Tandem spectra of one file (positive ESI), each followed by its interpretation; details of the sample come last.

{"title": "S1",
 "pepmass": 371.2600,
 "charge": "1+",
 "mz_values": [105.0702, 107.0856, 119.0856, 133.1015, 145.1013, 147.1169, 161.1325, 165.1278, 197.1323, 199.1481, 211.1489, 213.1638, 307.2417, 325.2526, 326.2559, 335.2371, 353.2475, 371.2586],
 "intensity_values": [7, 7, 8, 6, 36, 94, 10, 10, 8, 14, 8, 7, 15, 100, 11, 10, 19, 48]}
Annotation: Fragments with one fitting formula: 165.1278 C11H17O+, 161.1325 C12H17+, 147.1169 C11H15+, 145.1013 C11H13+, 133.1015 C10H13+, 119.0856 C9H11+, 107.0856 C8H11+, 105.0702 C8H9+. Retention 5.5 min.

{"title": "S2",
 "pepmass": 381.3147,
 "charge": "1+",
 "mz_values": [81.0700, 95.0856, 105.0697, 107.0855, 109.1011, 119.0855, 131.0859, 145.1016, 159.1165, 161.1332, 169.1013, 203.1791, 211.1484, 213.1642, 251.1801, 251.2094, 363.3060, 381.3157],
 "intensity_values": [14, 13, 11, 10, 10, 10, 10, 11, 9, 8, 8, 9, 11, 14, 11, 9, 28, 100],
 "assignment": ["C6H9+", "C7H11+", "C8H9+", "C8H11+", "C8H13+", "C9H11+", "C10H11+", "C11H13+", "C12H15+", "C12H17+", "C13H13+", "C15H23+", "C16H19+", "C16H21+", "C19H23+", "", "", "C27H41O+ precursor"]}
Annotation: The ion is C27H41O+. Class: Steroids and steroid derivatives. (p = 0.99). Retention 5.5 min.
Chance of each structure: 15% 1alpha,25-Dihydroxy-previtamin D3, CC1=C(C=CC2=CCCC3(C)C2CCC3C(C)CCCC(C)(C)O)CC(O)CC1O as [M+H-2H2O]+; 11% CC(CCCC(C)(C)O)C1CCC2C3=CC=C4CC(O)CC(O)C4(C)C3CCC21C as [M+H-2H2O]+; 9% 9,10-seco-5,7,10(19),22-cholestatetraene-1,3-diol, C=C1C(=CC=C2CCCC3(C)C2CCC3C(C)C=CCC(C)C)CC(O)CC1O as [M+H-H2O]+; 5% Secalciferol, C=C1CCC(O)CC1=CC=C1CCCC2(C)C1CCC2C(C)CCC(O)C(C)(C)O as [M+H-2H2O]+; 60% something else

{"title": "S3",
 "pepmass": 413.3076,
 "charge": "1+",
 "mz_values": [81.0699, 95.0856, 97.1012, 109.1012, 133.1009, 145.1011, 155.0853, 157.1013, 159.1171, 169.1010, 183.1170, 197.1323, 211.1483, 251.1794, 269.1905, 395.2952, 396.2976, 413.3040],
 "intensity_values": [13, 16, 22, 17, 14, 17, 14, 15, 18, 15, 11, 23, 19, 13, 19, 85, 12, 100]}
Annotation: Fragments with one fitting formula: 169.1010 C13H13+, 159.1171 C12H15+, 157.1013 C12H13+, 155.0853 C12H11+, 145.1011 C11H13+, 133.1009 C10H13+, 109.1012 C8H13+, 97.1012 C7H13+, 95.0856 C7H11+, 81.0699 C6H9+. Retention 5.5 min.

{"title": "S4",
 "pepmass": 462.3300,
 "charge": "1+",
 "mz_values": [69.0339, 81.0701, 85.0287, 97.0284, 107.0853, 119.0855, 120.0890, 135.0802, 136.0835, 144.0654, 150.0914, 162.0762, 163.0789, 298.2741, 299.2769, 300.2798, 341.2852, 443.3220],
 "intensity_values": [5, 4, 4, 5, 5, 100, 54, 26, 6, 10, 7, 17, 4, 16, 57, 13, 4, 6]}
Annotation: Fragments with one fitting formula: 162.0762 C6H12NO4+, 150.0914 C9H12NO+, 144.0654 C6H10NO3+, 135.0802 C9H11O+, 119.0855 C9H11+, 69.0339 C4H5O+. Retention 5.6 min.

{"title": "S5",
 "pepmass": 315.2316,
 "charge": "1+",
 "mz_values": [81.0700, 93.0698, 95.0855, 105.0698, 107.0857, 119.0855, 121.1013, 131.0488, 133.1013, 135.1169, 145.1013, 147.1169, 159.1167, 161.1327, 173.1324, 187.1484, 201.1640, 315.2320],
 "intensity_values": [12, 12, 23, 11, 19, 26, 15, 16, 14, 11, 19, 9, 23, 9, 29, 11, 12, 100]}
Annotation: Fragments with one fitting formula: 173.1324 C13H17+, 161.1327 C12H17+, 159.1167 C12H15+, 147.1169 C11H15+, 145.1013 C11H13+, 135.1169 C10H15+, 133.1013 C10H13+, 121.1013 C9H13+, 119.0855 C9H11+, 107.0857 C8H11+, 105.0698 C8H9+, 95.0855 C7H11+, 93.0698 C7H9+, 81.0700 C6H9+. Retention 5.7 min.

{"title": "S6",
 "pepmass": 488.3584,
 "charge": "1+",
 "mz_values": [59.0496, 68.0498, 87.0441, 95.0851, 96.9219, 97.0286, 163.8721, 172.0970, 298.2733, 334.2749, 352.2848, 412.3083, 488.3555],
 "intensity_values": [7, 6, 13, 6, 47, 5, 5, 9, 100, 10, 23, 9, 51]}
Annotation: Fragments with one fitting formula: 172.0970 C8H14NO3+, 97.0286 C5H5O2+, 95.0851 C7H11+, 87.0441 C4H7O2+, 68.0498 C4H6N+, 59.0496 C3H7O+. Retention 5.8 min.

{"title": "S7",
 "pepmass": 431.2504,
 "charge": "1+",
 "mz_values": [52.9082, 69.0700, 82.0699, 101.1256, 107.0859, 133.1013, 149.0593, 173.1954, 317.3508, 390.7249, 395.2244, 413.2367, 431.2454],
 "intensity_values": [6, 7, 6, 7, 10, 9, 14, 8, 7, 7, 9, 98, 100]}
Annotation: Fragments with one fitting formula: 133.1013 C10H13+, 107.0859 C8H11+, 69.0700 C5H9+. Retention 5.8 min.

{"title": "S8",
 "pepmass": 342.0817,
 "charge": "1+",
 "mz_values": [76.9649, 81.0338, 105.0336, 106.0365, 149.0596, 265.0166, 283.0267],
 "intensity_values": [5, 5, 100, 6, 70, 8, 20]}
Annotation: Formula candidates: C14H16NO9+ (63% of fragment height). Under C14H16NO9+: fragment formulas: 149.0596 C9H9O2+, 105.0336 C7H5O+, 81.0338 C5H5O+. Retention 5.8 min.

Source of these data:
Organism or sample type: Homo sapiens
Instrument: Q Exactive
Preparation in this study: Stool extracted with ethanol-water (9:1); reverse-phase C18 LC-MS/MS on a Q Exactive, positive electrospray mode, 5 uL injection.
Sample: treatment: sleep restriction/sleep loss; method: C18 reverse phase, positive mode, Q Exactive; material: stool; extract: ethanol-water (9:1); time: visit 1
Title: ONR Primary - Stool
